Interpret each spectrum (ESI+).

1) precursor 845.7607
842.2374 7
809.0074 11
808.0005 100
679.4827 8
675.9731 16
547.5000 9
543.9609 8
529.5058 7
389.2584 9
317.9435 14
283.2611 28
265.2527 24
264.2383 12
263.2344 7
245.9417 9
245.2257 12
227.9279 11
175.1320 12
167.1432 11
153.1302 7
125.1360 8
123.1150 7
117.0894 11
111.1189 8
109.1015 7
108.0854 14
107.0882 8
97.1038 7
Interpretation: Ion formula probably C54H101O6+. Much of the strong signal is not assigned to this ion. Retention 9.7 min.

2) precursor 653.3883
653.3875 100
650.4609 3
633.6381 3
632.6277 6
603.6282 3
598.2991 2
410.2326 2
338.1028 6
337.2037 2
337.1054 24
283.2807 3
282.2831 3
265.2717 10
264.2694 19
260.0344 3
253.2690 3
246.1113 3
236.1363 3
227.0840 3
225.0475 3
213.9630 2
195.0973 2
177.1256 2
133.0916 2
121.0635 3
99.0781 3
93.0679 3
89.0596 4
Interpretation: By mass alone: 89.0596 C4H9O2+. Retention 9.7 min.

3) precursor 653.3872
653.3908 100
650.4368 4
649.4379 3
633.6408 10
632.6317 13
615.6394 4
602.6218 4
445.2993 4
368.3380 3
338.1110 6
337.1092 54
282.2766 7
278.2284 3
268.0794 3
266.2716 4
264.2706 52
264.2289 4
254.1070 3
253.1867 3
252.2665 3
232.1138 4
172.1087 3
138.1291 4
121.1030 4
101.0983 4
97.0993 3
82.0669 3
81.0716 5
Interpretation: Ion formula probably C35H57O11+. This scan alone may not settle the call. Retention 9.7 min.

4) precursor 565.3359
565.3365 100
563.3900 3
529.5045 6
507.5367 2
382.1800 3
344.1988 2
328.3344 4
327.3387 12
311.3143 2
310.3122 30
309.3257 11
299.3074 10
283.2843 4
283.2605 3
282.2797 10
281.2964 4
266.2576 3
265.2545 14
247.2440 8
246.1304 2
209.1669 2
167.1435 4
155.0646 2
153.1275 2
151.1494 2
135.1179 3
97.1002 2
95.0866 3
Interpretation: By mass alone: 151.1494 C11H19+, 135.1179 C10H15+, 95.0866 C7H11+. Retention 9.7 min.

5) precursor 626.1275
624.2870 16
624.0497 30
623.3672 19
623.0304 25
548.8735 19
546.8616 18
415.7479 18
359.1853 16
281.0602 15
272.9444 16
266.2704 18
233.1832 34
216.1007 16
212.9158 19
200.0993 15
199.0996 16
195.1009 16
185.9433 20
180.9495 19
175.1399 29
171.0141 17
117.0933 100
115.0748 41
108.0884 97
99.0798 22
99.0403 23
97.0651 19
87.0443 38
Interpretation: By mass alone: 87.0443 C4H7O2+. Retention 9.8 min.

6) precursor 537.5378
537.5353 18 C34H69N2O2+ (precursor)
490.1640 4
489.8562 5
439.2472 4
408.7964 5
328.3372 5
327.3470 4
318.8044 5
300.3097 8
299.3051 25
285.0064 5
283.2803 20
282.2800 100 C18H36NO+
281.2966 38 C18H37N2+
265.2533 10 C18H33O+
264.2690 6 C18H34N+
261.1646 4
251.0465 6
239.0937 6
227.0239 6
209.1243 5
197.2363 4
182.1074 5
125.0634 5
122.0579 4
101.0526 5
99.0438 5 C5H7O2+
94.0761 4
Interpretation: C34H69N2O2+; most likely C34H68N2O2 as [M+H]+. No structure assigned. This scan alone may not settle the call. Retention 9.8 min.
Structure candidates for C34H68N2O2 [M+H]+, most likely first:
N-[2-(hexadecanoylamino)ethyl]hexadecanamide, CCCCCCCCCCCCCCCC(=O)NCCNC(=O)CCCCCCCCCCCCCCC, p=0.25
2-hexyl-N-[2-(2-hexyldecanoylamino)ethyl]decanamide, CCCCCCCCC(CCCCCC)C(=O)NCCNC(=O)C(CCCCCC)CCCCCCCC, p=0.06
none of these, p=0.69

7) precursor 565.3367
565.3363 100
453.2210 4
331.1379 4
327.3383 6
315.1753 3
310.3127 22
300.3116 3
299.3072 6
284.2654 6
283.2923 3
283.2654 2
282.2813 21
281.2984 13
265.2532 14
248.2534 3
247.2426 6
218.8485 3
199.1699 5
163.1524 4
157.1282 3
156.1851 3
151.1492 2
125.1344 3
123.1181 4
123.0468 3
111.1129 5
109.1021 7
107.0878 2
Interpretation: By mass alone: 151.1492 C11H19+, 123.1181 C9H15+, 109.1021 C8H13+. Retention 9.8 min.

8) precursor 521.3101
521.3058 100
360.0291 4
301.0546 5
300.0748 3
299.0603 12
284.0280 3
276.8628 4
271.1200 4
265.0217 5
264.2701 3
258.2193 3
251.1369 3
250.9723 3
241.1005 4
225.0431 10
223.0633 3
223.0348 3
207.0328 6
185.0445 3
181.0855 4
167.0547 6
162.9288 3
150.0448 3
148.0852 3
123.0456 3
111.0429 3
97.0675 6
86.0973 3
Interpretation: By mass alone: 123.0456 C7H7O2+, 86.0973 C5H12N+. Retention 9.8 min.

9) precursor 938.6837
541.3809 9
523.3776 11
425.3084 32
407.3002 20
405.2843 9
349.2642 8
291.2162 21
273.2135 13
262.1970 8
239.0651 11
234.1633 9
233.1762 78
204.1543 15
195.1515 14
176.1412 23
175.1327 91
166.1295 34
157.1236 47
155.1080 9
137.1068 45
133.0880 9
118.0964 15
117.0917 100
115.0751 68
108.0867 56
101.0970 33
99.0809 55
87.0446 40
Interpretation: By mass alone: 157.1236 C9H17O2+, 155.1080 C9H15O2+, 101.0970 C6H13O+, 87.0446 C4H7O2+. Retention 9.8 min.

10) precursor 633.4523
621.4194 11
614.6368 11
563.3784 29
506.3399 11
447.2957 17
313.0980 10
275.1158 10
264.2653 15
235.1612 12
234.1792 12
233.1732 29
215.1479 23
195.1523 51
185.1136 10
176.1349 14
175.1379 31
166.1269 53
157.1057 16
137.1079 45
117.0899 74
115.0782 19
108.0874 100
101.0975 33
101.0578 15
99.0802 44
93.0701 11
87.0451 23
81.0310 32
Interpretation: By mass alone: 137.1079 C8H13N2+, 101.0975 C6H13O+, 93.0701 C7H9+, 87.0451 C4H7O2+. Retention 9.8 min.

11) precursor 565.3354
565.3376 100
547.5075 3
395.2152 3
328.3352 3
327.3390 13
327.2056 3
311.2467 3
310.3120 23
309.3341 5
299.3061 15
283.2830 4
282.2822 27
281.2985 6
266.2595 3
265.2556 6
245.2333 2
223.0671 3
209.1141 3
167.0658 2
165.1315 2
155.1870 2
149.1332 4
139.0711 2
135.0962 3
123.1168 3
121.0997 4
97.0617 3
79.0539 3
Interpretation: By mass alone: 149.1332 C11H17+, 123.1168 C9H15+, 79.0539 C6H7+. Retention 9.9 min.

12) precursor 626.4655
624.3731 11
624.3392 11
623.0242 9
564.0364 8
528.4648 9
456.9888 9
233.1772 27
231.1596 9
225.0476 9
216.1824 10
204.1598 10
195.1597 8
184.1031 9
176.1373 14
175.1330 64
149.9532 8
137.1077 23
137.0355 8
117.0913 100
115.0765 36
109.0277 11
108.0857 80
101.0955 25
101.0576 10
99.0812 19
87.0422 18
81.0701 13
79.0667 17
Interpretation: By mass alone: 137.1077 C8H13N2+, 115.0765 C6H11O2+, 99.0812 C6H11O+, 81.0701 C6H9+. Retention 9.9 min.

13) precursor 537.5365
535.3274 5
521.5237 8
520.5092 9 C34H66NO2+ loss of NH3
489.8000 8
450.0273 5
424.2026 7
419.2358 4
363.1728 6
337.1825 4
299.3090 12 C18H39N2O+
297.0977 5
284.2905 5
283.2929 9
283.2669 5
282.2806 100 C18H36NO+
281.2996 22
269.0265 5
268.9749 5
266.9953 8
264.2693 20 C18H34N+
251.0458 5
249.1406 5
228.0673 5
219.1179 5
187.0836 6
155.0705 5
153.0690 7
113.0585 4
Interpretation: C34H69N2O2+; most likely C34H68N2O2 as [M+H]+. No structure assigned. Retention 9.9 min.
Structure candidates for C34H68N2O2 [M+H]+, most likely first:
N-[2-(hexadecanoylamino)ethyl]hexadecanamide, CCCCCCCCCCCCCCCC(=O)NCCNC(=O)CCCCCCCCCCCCCCC, p=0.32
2-hexyl-N-[2-(2-hexyldecanoylamino)ethyl]decanamide, CCCCCCCCC(CCCCCC)C(=O)NCCNC(=O)C(CCCCCC)CCCCCCCC, p=0.05
2-[2-(hexadecanoylamino)ethyl]hexadecanamide, CCCCCCCCCCCCCCCC(=O)NCCC(CCCCCCCCCCCCCC)C(N)=O, p=0.04
none of these, p=0.59

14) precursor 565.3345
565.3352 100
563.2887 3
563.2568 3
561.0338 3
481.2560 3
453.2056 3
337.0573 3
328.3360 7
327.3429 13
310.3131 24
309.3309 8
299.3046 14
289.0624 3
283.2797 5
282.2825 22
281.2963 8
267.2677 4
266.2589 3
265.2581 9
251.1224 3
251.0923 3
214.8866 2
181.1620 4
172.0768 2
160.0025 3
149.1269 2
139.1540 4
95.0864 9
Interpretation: By mass alone: 95.0864 C7H11+. Retention 9.9 min.

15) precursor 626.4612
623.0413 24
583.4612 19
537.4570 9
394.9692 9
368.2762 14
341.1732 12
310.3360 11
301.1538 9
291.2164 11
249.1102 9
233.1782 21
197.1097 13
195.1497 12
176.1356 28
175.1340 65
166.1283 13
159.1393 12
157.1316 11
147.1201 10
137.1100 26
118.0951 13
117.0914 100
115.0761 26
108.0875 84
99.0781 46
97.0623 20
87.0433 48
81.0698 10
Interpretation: By mass alone: 159.1393 C9H19O2+, 81.0698 C6H9+. Retention 9.9 min.

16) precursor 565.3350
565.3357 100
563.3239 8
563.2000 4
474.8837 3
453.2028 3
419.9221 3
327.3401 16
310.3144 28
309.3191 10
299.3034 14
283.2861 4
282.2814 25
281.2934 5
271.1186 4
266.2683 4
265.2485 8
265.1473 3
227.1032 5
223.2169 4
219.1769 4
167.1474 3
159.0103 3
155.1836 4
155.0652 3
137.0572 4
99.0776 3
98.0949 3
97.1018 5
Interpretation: By mass alone: 97.1018 C7H13+. Retention 9.9 min.

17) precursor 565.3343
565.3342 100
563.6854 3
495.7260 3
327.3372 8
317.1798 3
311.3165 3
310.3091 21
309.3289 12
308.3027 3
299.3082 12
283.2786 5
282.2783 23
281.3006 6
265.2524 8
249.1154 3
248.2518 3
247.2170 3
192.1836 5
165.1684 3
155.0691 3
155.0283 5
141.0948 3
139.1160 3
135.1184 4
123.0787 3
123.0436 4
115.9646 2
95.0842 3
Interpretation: By mass alone: 135.1184 C10H15+. Retention 9.9 min.

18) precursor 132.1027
132.1012 13 C6H14NO2+ (precursor)
121.9679 32
121.9390 8
115.9698 5
109.0178 18
98.0066 8
87.0990 14
86.0966 100 C5H12N+ loss of CH2O2
Interpretation: C6H14NO2+; most likely C6H13NO2 as [M+H]+. No structure assigned. This scan alone may not settle the call. Retention 9.9 min.
Structure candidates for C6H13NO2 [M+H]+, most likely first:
Leucine, CC(C)CC(N)C(=O)O, p=0.47
Isoleucine, CCC(C)C(N)C(=O)O, p=0.06
none of these, p=0.47

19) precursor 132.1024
132.1028 22 C6H14NO2+ (precursor)
121.9657 6
115.9672 10
108.0171 6
106.0141 7
103.9588 6
97.0122 11
92.9046 2
90.9295 4
88.0057 7
87.0985 3
86.0959 100 C5H12N+ loss of CH2O2
Interpretation: [M+H]+ of C6H13NO2; a weak lead is Leucine, CC(C)CC(N)C(=O)O or something close to it. Class: Carboxylic acids and derivatives. Retention 9.9 min.
Structure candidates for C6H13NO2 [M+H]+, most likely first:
Leucine, CC(C)CC(N)C(=O)O, p=0.52
Isoleucine, CCC(C)C(N)C(=O)O, p=0.07
none of these, p=0.41

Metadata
Species: Homo sapiens
Instrument: maXis
Preparation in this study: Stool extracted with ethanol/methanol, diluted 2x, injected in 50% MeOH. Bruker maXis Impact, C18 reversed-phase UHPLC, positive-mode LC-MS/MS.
Treatment: antibiotic use within <6 months
Extract: 90% EtOH
Material: stool
Clinical group: vaginal birth
Title: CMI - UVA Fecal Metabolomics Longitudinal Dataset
Tags: CMI, GNPS, Fecal, Metabolomics
